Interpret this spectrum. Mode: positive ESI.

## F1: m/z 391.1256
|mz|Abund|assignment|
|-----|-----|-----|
|391.1262|373|C17H19N4O7+ (precursor)|
|373.1143|902|C17H17N4O6+|
|315.0455|55||
|314.9306|44||
|285.0976|206||
|243.0877|1000|C12H11N4O2+|
|193.9151|45||
|172.0884|70||
|167.0346|59||
|149.0233|571|C8H5O3+|
|119.0932|43||
|113.0234|198|C5H5O3+|
|85.0288|93|C4H5O2+|
|71.0859|93|C5H11+|
|52.0373|36||
[M+H]+ of C17H18N4O7; best candidate, uncertain: Cc1cc2nc3c(=O)[nH]c(=O)nc-3n(CC(O)C(O)C(O)C(=O)O)c2cc1C. Class: Pteridines and derivatives. (p = 0.61). RT 4.4 min.
Possible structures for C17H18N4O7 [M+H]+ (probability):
  Cc1cc2nc3c(=O)[nH]c(=O)nc-3n(CC(O)C(O)C(O)C(=O)O)c2cc1C (61%)
  not listed (39%)

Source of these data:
Acquired on: Q Exactive
Preparation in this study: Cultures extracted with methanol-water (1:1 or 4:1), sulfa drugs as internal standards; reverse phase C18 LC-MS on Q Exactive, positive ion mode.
Sample metadata: time: 120 h; method: reverse phase C18, positive mode, Q Exactive; extract: methanol-water 1:1; run type: medium control; medium: PBS 1x enriched with chemical compounds; setting: anaerobic
Data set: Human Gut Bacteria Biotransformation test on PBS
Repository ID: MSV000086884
